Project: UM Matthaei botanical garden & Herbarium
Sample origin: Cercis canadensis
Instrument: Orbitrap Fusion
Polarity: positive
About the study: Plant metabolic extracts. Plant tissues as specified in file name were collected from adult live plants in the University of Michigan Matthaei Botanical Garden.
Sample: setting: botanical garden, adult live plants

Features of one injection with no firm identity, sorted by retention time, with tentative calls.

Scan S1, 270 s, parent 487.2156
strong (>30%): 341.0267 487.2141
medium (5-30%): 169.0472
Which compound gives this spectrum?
Best ion formula, uncertain: C21H36NaO11+. This ion alone may not settle the call.

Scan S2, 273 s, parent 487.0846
strong (>30%): 341.0269 [C15H10NaO8+] 487.0853 [precursor]
medium (5-30%): 85.0289 [C4H5O2+] 169.0470 [C6H10NaO4+] 185.0423 [C6H10NaO5+] 325.0313 [C15H10NaO7+]
weak (<5%): 129.0552 324.0225 335.0954 340.0193
Identity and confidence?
[M+Na]+ of C21H20O12; probably Myricitrin, CC1OC(Oc2c(-c3cc(O)c(O)c(O)c3)oc3cc(O)cc(O)c3c2=O)C(O)C(O)C1O or a near isomer. Class: Flavonoids.
Ranked candidates for C21H20O12 [M+Na]+: Myricitrin, CC1OC(Oc2c(-c3cc(O)c(O)c(O)c3)oc3cc(O)cc(O)c3c2=O)C(O)C(O)C1O (0.81) | none of these (0.19)

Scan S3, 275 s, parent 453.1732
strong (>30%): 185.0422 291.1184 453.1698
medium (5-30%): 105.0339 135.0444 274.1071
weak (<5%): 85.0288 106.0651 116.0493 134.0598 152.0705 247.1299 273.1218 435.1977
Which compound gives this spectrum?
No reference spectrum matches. No confident formula.

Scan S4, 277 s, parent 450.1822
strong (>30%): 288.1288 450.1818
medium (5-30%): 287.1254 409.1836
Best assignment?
Best ion formula, uncertain: C21H30NaO9+. What was isolated is the M+1 isotope of that ion.

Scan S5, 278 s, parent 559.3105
strong (>30%): 541.2984 [C26H46NaO10+] 559.3089 [precursor]
weak (<5%): 188.0784 268.8719 361.2366 379.2435 397.2556 [C20H38NaO6+] 511.2909 [C25H44NaO9+]
What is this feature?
Best ion formula, uncertain: C26H48NaO11+. A better scan would help confirm this.

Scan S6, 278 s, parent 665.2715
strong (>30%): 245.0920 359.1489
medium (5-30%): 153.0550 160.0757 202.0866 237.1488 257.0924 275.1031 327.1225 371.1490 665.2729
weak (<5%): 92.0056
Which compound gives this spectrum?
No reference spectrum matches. Candidate ion formulas, none certain: C35H41N2O11+ (score 0.10, explains 96%). Small ions: 153.0550 C8H9O3+.

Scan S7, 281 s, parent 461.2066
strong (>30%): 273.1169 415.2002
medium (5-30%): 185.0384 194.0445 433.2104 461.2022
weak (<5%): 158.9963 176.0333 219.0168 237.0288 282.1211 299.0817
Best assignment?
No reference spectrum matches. Candidate ion formulas, none certain: C19H33N4O7S+ (score 0.16, explains 98%).

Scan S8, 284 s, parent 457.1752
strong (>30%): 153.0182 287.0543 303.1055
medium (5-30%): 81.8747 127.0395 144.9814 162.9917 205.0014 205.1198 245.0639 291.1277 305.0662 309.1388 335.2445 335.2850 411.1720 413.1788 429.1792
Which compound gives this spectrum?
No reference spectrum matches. No confident formula. Precursor loses CH2O2 to 411.1720. Small ions: 127.0395 C6H7O3+.

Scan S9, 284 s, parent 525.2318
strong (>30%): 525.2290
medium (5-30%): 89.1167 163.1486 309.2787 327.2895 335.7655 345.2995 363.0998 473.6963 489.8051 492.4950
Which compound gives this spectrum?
Ion formula C24H38NaO11+; adduct and structure open. A better scan would help confirm this.

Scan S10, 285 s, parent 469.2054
strong (>30%): 307.1516 [C15H24NaO5+] 469.2029 [precursor]
medium (5-30%): 249.1092 [C12H18NaO4+] 335.2734
weak (<5%): 66.9051 72.0517 81.0705 85.0288 [C4H5O2+] 109.1018 149.9322 178.9178 306.2645 335.3122
Annotation?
Ion C21H34NaO10+, likely [M+Na]+ of C21H34O10; structure open. A better scan would help confirm this.

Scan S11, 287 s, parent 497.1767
strong (>30%): 150.0550 [C8H8NO2+] 317.1132 [C16H17N2O5+] 335.1237 [C16H19N2O6+]
medium (5-30%): 69.0706 [C5H9+] 218.1176 [C13H16NO2+] 246.1124 [C14H16NO3+] 289.1182 [C15H17N2O4+]
weak (<5%): 85.0289 140.0706 202.1228 234.1122 273.1233 274.1068 287.1028 290.1025 299.1029 318.0970
Which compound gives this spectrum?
Ion C22H29N2O11+, likely [M+H]+ of C22H28N2O11; structure open.

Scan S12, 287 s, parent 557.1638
strong (>30%): 395.1099 [C20H20NaO7+] 557.1657 [precursor]
medium (5-30%): 185.0423 [C6H10NaO5+] 395.2399
weak (<5%): 77.9931 218.7531 236.0487 387.6700
Annotation?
Best ion formula, uncertain: C26H30NaO12+.
Ranked candidates for C26H30O12 [M+Na]+: COc1cc(CC2C(=O)OCC2C(=O)c2ccc(OC3OC(CO)C(O)C(O)C3O)c(OC)c2)ccc1O (0.11) | none of these (0.89)

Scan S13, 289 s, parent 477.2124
strong (>30%): 137.0598 [C8H9O2+] 151.0754 [C9H11O2+]
medium (5-30%): 71.0498 [C4H7O+] 85.0290 [C4H5O2+] 129.0548 [C6H9O3+] 163.0754 [C10H11O2+] 175.0754 [C11H11O2+] 177.0547 [C10H9O3+] 177.0909 [C11H13O2+] 183.0804 [C13H11O+] 189.0911 [C12H13O2+] 191.0701 [C11H11O3+] 195.1016 [C11H15O3+] 203.0699 [C12H11O3+] 203.1067 [C13H15O2+] 217.0859 [C13H13O3+] 219.1015 [C13H15O3+] 255.1018 [C16H15O3+] 287.1284 [C17H19O4+] 299.1291 [C18H19O4+] 305.1157 309.1128 311.1277 [C19H19O4+] 313.1436 [C19H21O4+] 317.1133 321.1128 323.1268 331.1573 335.1266 337.1429 343.1537 [C20H23O5+] 349.1440 [C22H21O4+] 355.1544 [C21H23O5+] 367.1541 [C22H23O5+] 385.1633 423.1812 [C25H27O6+]
Best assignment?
Ion C25H33O9+, likely [M+H]+ of C25H32O9; structure open.

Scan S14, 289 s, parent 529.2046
strong (>30%): 383.1475 [C20H24NaO6+] 529.2045 [precursor]
medium (5-30%): 255.0525 367.0794 [C18H16NaO7+]
weak (<5%): 65.8979 92.0621 105.0372 133.0328 394.8745
Annotation?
Best ion formula, uncertain: C26H34NaO10+.

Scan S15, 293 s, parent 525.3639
strong (>30%): 171.1379 [C10H19O2+] 291.2681 309.2787
medium (5-30%): 81.0705 [C6H9+] 83.0861 [C6H11+] 85.0655 [C5H9O+] 93.0704 [C7H9+] 95.0860 [C7H11+] 99.0812 [C6H11O+] 107.0859 [C8H11+] 109.1017 [C8H13+] 123.1171 [C9H15+] 127.1119 [C8H15O+] 135.1168 [C10H15+] 137.1319 [C10H17+] 149.1322 [C11H17+] 151.1483 [C11H19+] 153.1273 [C10H17O+] 163.1481 [C12H19+] 165.1635 [C12H21+] 177.1636 [C13H21+] 203.1803 [C15H23+] 273.2575 [C20H33+] 279.2695 [C19H35O+] 297.2787 [C19H37O2+] 327.2884 [C20H39O3+] 345.2995 [C20H41O4+]
weak (<5%): 69.0708 97.1014 [C7H13+] 113.0963 121.1012 [C9H13+] 147.1168 191.1799 [C14H23+] 217.1951 237.2207 [C16H29O+] 239.2019
Annotation?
Ion C26H53O10+, likely [M+H]+ of C26H52O10; structure open. A better scan would help confirm this.
